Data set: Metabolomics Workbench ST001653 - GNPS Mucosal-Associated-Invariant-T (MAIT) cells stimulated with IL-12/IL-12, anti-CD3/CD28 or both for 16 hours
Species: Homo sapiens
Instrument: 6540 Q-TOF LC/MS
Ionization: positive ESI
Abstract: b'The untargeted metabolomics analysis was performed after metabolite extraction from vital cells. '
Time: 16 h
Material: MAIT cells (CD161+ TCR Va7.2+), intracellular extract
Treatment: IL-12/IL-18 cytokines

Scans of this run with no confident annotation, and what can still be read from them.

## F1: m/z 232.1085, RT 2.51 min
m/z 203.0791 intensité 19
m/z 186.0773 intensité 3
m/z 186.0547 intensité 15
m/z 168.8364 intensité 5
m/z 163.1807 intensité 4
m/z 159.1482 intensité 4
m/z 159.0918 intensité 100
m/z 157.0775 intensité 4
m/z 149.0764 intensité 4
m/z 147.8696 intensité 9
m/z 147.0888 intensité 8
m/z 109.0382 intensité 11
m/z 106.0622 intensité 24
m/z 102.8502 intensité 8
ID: Formula candidates: C12H14N3O2+ (score 0.08, explains 28%).

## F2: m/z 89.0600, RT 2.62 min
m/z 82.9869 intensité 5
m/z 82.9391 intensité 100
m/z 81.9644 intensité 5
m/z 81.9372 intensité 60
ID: Ion formula probably C4H9O2+. A better scan would help confirm this. Some main peaks are unassigned, so the spectrum may be mixed.

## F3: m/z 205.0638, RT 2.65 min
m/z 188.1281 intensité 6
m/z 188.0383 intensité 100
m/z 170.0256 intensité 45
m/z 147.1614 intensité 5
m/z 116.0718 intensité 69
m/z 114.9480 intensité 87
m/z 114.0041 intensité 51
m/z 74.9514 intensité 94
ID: Ion formula probably C7H13N2O3S+. Some main peaks are unassigned, so the spectrum may be mixed.

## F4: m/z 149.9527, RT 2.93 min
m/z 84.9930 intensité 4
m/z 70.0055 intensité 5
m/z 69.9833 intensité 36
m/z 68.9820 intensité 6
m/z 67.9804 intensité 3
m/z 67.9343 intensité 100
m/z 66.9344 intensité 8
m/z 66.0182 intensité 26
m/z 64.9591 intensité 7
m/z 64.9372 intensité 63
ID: Reads as inorganic or metal-containing ion. Confidence 0.65.

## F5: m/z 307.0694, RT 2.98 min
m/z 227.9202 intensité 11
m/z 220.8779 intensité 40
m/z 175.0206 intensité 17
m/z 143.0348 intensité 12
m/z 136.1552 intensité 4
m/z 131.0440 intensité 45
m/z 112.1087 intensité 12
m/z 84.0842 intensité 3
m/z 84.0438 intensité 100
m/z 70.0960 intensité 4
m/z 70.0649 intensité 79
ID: Unknown.

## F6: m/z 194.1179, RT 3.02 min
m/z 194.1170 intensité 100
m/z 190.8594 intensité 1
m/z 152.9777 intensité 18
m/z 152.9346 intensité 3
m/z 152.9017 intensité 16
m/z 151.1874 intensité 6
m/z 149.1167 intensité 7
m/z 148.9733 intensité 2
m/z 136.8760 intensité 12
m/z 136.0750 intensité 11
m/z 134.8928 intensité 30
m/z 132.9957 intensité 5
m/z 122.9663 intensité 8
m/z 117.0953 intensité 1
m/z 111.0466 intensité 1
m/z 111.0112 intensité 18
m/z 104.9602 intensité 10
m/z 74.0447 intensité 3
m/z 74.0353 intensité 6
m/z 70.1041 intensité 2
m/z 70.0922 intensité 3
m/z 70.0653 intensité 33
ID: Ion formula probably C11H16NO2+. A better scan would help confirm this.

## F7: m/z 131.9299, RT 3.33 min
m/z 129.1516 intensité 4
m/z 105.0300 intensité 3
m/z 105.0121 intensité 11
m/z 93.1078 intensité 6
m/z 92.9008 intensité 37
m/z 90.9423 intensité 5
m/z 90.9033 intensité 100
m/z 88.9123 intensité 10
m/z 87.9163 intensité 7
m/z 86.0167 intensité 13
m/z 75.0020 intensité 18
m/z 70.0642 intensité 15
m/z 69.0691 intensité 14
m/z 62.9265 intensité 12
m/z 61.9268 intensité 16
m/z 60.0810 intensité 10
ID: Reads as inorganic or metal-containing ion. Confidence 0.80.

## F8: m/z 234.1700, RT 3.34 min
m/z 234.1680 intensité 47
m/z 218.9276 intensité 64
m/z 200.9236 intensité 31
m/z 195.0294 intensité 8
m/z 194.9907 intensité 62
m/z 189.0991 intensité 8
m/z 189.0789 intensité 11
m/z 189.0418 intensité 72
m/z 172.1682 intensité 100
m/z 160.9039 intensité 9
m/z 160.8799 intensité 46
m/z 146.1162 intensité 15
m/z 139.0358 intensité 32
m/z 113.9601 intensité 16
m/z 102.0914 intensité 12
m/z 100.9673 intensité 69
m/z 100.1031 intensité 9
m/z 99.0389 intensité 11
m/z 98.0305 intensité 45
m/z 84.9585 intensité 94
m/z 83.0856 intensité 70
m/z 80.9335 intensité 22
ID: Ion formula probably C11H24NO4+. A better scan would help confirm this. Some main peaks are unassigned, so the spectrum may be mixed.

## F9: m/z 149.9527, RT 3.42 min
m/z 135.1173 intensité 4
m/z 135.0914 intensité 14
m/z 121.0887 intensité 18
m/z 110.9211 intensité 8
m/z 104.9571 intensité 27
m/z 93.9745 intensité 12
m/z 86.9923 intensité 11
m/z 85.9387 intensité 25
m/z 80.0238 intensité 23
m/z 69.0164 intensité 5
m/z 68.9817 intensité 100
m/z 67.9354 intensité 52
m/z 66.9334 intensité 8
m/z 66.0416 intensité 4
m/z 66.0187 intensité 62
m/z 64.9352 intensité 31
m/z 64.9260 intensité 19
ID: Not annotated.

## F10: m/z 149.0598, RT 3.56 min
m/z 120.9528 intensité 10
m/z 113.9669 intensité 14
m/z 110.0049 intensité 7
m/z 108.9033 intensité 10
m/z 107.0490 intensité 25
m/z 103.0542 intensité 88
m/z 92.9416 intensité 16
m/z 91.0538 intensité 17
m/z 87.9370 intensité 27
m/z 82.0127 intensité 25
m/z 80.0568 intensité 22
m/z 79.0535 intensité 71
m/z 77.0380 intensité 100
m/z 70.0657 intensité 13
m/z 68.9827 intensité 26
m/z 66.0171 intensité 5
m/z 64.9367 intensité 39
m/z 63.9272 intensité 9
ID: Losses from the precursor: C2H2O to 107.0490, CH2O2 to 103.0542.

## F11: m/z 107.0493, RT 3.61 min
m/z 92.0490 intensité 17
m/z 83.9294 intensité 15
m/z 81.9376 intensité 18
m/z 80.0528 intensité 43
m/z 80.0283 intensité 5
m/z 79.0788 intensité 8
m/z 79.0544 intensité 53 C6H7+
m/z 77.0382 intensité 100 C6H5+
m/z 69.0040 intensité 4
m/z 68.9815 intensité 28
m/z 67.9513 intensité 4
m/z 67.9331 intensité 21
m/z 65.0674 intensité 3
m/z 65.0381 intensité 38 C5H5+
ID: Ion formula probably C7H7O+. A better scan would help confirm this. Confidence 0.79.

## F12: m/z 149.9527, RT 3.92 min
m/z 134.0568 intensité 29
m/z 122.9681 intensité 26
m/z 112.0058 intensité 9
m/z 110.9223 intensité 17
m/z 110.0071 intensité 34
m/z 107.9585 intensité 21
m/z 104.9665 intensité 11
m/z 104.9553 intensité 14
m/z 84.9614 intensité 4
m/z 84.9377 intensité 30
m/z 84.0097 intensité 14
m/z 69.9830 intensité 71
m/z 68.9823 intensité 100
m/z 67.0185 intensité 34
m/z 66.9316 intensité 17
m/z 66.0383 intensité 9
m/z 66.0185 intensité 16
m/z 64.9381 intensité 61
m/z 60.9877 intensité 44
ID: Reads as inorganic or metal-containing ion. Confidence 0.65.

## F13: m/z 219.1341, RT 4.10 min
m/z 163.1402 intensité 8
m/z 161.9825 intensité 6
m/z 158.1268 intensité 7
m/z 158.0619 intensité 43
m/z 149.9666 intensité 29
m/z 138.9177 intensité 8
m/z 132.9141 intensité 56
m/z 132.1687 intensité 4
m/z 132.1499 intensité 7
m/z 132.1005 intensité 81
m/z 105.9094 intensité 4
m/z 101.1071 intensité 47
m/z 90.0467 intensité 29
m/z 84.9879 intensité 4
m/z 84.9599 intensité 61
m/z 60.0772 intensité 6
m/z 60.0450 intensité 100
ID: [M+H]+ of C9H18N2O4; a weak lead is Serylleucine, CC(C)CC(NC(=O)C(N)CO)C(=O)O or something close to it.

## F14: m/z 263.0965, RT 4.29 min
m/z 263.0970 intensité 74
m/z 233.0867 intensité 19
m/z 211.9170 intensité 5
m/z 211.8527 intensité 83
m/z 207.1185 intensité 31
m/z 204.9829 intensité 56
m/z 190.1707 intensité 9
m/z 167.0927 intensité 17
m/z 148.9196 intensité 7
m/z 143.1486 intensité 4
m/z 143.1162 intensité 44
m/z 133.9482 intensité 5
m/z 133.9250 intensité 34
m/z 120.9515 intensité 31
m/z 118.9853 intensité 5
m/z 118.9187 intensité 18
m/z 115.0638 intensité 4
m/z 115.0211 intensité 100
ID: Tentatively Thiochrome, CC1=C(CCO)SC2=Nc3nc(C)ncc3CN21 (C12H14N4OS, [M+H]+). Some main peaks are unassigned, so the spectrum may be mixed.

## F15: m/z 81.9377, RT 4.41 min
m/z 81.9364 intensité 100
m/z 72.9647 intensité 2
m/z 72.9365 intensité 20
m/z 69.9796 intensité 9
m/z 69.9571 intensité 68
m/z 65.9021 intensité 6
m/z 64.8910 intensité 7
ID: Reads as inorganic or metal-containing ion. Confidence 0.65.

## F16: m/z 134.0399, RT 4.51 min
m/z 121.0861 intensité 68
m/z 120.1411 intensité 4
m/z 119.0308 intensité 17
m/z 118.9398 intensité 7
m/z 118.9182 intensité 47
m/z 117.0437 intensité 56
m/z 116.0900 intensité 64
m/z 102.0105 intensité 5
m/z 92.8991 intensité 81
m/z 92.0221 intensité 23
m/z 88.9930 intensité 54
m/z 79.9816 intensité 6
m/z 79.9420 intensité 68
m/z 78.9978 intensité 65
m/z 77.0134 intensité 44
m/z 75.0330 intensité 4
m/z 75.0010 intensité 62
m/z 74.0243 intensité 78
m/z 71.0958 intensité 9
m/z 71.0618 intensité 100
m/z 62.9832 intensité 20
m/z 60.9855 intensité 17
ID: Unknown.

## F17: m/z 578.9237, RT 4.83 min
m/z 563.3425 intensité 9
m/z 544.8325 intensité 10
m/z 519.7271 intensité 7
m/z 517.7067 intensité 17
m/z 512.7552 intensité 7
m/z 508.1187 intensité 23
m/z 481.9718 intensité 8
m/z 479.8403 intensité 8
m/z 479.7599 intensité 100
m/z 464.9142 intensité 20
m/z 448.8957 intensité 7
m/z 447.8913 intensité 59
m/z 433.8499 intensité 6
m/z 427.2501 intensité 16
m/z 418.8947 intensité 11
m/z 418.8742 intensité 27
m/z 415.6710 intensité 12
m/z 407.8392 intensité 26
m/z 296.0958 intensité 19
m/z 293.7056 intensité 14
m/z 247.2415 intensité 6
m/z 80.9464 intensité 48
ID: Reads as inorganic or metal-containing ion. Confidence 0.65.

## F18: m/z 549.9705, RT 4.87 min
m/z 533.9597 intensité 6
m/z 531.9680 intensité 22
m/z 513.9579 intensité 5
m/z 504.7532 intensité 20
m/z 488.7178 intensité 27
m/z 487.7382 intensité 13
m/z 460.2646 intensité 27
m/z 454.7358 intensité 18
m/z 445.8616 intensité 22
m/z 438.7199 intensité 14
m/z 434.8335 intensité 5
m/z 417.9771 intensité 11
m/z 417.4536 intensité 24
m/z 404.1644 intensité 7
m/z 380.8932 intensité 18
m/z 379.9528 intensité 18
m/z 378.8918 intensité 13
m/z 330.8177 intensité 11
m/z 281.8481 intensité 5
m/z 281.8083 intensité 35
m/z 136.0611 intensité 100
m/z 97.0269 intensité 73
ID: Reads as inorganic or metal-containing ion. Confidence 0.65.

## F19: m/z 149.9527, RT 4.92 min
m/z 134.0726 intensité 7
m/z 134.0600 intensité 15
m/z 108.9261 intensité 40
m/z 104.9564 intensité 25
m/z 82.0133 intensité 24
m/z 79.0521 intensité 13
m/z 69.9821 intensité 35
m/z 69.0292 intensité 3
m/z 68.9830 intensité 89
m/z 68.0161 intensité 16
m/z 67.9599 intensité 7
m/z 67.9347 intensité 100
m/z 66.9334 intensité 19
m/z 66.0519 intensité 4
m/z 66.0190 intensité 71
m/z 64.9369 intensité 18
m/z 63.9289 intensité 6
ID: Reads as inorganic or metal-containing ion. Confidence 0.65.

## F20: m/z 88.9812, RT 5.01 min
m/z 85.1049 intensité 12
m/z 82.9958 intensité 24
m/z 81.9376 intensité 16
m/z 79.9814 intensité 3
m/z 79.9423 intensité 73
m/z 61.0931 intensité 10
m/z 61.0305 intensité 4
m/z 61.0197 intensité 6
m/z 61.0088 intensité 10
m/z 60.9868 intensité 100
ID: Reads as inorganic or metal-containing ion. A better scan would help confirm this. Confidence 0.59.

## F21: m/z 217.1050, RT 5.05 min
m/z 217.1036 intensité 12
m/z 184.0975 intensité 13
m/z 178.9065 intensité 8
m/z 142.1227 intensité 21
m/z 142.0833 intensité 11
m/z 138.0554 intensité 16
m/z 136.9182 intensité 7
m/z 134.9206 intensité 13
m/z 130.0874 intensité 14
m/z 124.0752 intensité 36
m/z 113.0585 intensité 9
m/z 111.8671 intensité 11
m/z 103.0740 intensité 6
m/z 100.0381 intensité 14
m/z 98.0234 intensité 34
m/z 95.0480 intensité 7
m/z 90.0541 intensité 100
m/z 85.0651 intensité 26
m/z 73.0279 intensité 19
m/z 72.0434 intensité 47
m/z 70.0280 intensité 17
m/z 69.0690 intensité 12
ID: No annotation.

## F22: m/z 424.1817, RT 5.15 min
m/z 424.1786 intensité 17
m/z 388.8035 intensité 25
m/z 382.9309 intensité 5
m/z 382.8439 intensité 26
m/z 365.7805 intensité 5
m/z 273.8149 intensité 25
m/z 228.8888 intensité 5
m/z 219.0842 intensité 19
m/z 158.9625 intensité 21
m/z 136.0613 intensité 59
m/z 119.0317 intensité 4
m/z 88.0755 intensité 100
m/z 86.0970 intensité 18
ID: Unassigned.
